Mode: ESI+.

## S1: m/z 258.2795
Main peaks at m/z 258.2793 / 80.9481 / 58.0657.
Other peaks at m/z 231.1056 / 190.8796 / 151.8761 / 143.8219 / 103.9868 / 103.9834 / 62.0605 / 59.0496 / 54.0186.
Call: Tentative composition C16H36NO+. Retention time: 5.1 min.

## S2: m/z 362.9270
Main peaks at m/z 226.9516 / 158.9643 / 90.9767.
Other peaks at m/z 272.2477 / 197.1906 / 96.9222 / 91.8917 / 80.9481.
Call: Reads as inorganic or metal-containing ion. Estimated probability 0.80. Retention time: 5.0 min.

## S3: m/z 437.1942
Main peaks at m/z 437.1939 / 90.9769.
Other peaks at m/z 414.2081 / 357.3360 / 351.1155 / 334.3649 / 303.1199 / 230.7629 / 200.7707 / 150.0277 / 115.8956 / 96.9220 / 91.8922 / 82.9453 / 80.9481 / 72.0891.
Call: Tentative composition C24H30NaO6+. A better scan would help confirm this. Retention time: 5.0 min.

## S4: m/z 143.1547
Main peaks at m/z 143.1546 [precursor] / 121.9665 / 114.1154 / 103.9558 / 100.1122 [C6H14N+] / 84.9599 / 79.0181 / 72.0811 [C4H10N+] / 62.9295.
Other peaks at m/z 116.9723 / 115.1189 / 102.9704 / 101.1156 / 101.0711 / 98.0965 [C6H12N+] / 88.0235 / 86.0966 [C5H12N+] / 85.0763 / 70.0130 / 58.0656 / 55.0548.
Call: Ion C8H19N2+, likely [M+H]+ of C8H18N2; structure open. Estimated probability 0.81. Retention time: 5.1 min.

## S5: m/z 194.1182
Main peaks at m/z 194.1182 [precursor] / 135.1172 [C10H15+] / 135.0444 [C8H7O2+] / 130.0172 / 58.0656 [C3H8N+].
Other peaks at m/z 172.9778 / 167.0705 / 149.9619 / 149.0600 [C9H9O2+] / 136.1207 / 136.0477 / 133.0863 / 126.9724 / 125.9643 / 113.9639 / 113.1197 / 112.0064 / 107.0856 [C8H11+] / 107.0494 [C7H7O+] / 103.9563 / 102.0220 / 95.0492 [C6H7O+] / 93.0699 [C7H9+] / 91.8919 / 89.0598 / 85.9456 / 82.9236 / 80.9481 / 80.0809 / 73.0289 [C3H5O2+] / 60.0449 [C2H6NO+] / 56.0126.
Call: Tentative composition C11H16NO2+. Estimated probability 0.80. Retention time: 4.9 min.
Candidates, with the chance of each: (3-carboxyphenyl)methyl-trimethylazanium, C[N+](C)(C)Cc1cccc(C(=O)O)c1 as [M]+: 30%; (4-carboxyphenyl)methyl-trimethylazanium, C[N+](C)(C)Cc1ccc(C(=O)O)cc1 as [M]+: 17%; 1,3-Benzodioxolylbutanamine, CCC(N)Cc1ccc2c(c1)OCO2 as [M+H]+: 7%; none of these: 46%

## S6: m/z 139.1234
Main peaks at m/z 139.1234 [precursor] / 113.9640 / 98.0966 [C6H12N+] / 74.0968 [C4H12N+].
Other peaks at m/z 131.9745 / 125.9641 / 125.1077 [C7H13N2+] / 124.1124 / 124.0997 / 123.0555 / 122.0964 [C8H12N+] / 121.0399 / 119.1374 / 116.9722 / 112.0997 / 112.0871 / 111.9685 / 111.0919 [C6H11N2+] / 111.0555 / 98.9616 / 98.0716 / 98.0604 / 97.0762 [C5H9N2+] / 96.0809 [C6H10N+] / 91.8917 / 85.0762 [C4H9N2+] / 81.0701 [C6H9+] / 81.0338 / 72.9374 / 72.0812 [C4H10N+] / 70.9421 / 70.0655 [C4H8N+] / 57.9352 / 56.9654 / 56.9427 / 55.0428.
Call: Tentative composition C8H15N2+. A better scan would help confirm this. Estimated probability 0.83. Retention time: 5.1 min.

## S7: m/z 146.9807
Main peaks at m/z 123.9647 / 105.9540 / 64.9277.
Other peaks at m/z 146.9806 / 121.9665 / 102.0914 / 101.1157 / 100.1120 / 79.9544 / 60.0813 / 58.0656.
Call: Reads as inorganic or metal-containing ion. Estimated probability 0.80. Retention time: 4.9 min.

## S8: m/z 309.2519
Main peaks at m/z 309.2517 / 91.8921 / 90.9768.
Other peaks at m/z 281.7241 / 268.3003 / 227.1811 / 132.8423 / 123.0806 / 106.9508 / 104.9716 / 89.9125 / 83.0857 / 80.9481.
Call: Tentative composition C16H34N2NaO2+. This ion alone may not settle the call. Retention time: 5.1 min.

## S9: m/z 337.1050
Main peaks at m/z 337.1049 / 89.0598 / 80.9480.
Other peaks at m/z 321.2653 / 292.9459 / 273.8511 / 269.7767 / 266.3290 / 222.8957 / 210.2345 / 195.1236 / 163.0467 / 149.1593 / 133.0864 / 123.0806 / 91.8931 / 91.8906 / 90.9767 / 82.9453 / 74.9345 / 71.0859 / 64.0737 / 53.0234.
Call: Tentative composition C18H18NaO5+. This ion alone may not settle the call. Retention time: 5.1 min.

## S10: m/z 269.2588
Main peaks at m/z 269.2589 [precursor] / 226.2535 [C15H32N+] / 135.0033 / 111.1169 [C8H15+] / 97.1014 [C7H13+] / 83.0857 [C6H11+] / 80.9481 / 73.0400 [C2H5N2O+] / 69.0703 [C5H9+] / 61.0401 / 57.0704 [C4H9+].
Other peaks at m/z 230.9249 / 228.8964 / 225.8288 / 203.7845 / 190.0445 / 188.1668 / 97.0650 [C6H9O+] / 95.0858 [C7H11+] / 85.1011 [C6H13+] / 58.0655 [C3H8N+] / 55.0548 [C4H7+].
Call: Ion C16H33N2O+, likely [M+H]+ of C16H32N2O; structure open. Estimated probability 0.79. Retention time: 5.1 min.

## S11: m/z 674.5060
Main peaks at m/z 159.1382 [C9H19O2+] / 103.0754 [C5H11O2+] / 101.0963 [C6H13O+] / 89.0598 [C4H9O2+] / 59.0497 [C3H7O+] / 57.0704 [C4H9+] / 55.0548 [C4H7+].
Other peaks at m/z 616.8462 / 572.7012 / 217.1805 [C12H25O3+] / 87.0806 [C5H11O+] / 69.0598 / 68.0718 / 59.8997.
Call: Ion C33H72NO12+, likely [M+NH4]+ of C33H68O12; structure open. Estimated probability 0.88. Retention time: 5.1 min.

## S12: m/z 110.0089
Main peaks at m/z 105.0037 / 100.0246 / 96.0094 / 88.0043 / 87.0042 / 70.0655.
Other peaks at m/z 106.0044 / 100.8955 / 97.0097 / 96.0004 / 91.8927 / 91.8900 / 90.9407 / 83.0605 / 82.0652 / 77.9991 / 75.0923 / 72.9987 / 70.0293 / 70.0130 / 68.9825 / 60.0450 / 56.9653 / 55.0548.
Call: Reads as magnesium adduct ion (MgC3H4NO2+). Estimated probability 0.94. Retention time: 4.9 min.

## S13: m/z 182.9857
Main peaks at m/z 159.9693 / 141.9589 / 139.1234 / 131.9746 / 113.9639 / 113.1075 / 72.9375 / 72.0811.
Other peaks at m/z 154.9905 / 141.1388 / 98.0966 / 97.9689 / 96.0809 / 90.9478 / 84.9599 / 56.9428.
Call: Reads as inorganic or metal-containing ion. Estimated probability 0.80. Retention time: 4.9 min.

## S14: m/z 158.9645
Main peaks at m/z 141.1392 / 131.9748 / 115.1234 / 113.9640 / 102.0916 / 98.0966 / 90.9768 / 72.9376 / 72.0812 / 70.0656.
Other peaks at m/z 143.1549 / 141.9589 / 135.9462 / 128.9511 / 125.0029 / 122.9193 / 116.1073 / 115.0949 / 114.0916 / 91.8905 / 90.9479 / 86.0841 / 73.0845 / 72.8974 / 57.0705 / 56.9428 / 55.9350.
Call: Reads as inorganic or metal-containing ion. A better scan would help confirm this. Estimated probability 0.78. Retention time: 4.8 min.

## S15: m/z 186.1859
Main peaks at m/z 186.1859 [precursor] / 169.1702 / 163.9653 / 144.1387 [C8H18NO+] / 141.1390 / 134.9630 / 119.9755 / 118.9678 / 117.9598 / 116.9520 / 116.1073 [C6H14NO+] / 115.1234 / 114.1156 / 114.0917 [C6H12NO+] / 100.1122 [C6H14N+] / 98.0965 [C6H12N+] / 84.9599 / 72.0811 [C4H10N+] / 70.0655 [C4H8N+].
Other peaks at m/z 163.0033 / 153.0912 / 143.1547 / 142.1233 [C8H16NO+] / 141.9841 / 123.9455 / 109.0651 / 91.8912 / 73.0845 / 55.9349.
Call: Ion C11H24NO+, likely [M+H]+ of C11H23NO; structure open. Estimated probability 0.88. Retention time: 4.9 min.
Candidates for C11H23NO [M+H]+, with the chance of each: CCC(C)CNC(=O)C(C)C(C)C (in silico): 7%; 2,3-dimethyl-N-(3-methylbutyl)butanamide, CC(C)CCNC(=O)C(C)C(C)C: 4%; none of these: 89%

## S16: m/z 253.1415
Main peaks at m/z 253.1413 [precursor] / 212.2376 / 109.1013 [C8H13+] / 97.1012 [C7H13+] / 95.0856 [C7H11+] / 83.0858 [C6H11+] / 69.0704 [C5H9+].
Other peaks at m/z 211.0943 [C9H16NaO4+] / 131.0711 [C6H11O3+] / 123.1173 [C9H15+] / 123.0418 [C5H8NaO2+] / 116.9403 / 113.9304 / 82.9449 / 81.0703 [C6H9+] / 73.0400 / 64.9432 / 60.0450 / 57.0704 [C4H9+].
Call: Ion C12H22NaO4+, likely [M+Na]+ of C12H22O4; structure open. A better scan would help confirm this. Estimated probability 0.71. Retention time: 4.9 min.

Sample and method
Species: Homo sapiens
Instrument: Q Exactive
Material: serum
Dataset: U19 T1000 Serum Untargeted Metabolomics
Keywords: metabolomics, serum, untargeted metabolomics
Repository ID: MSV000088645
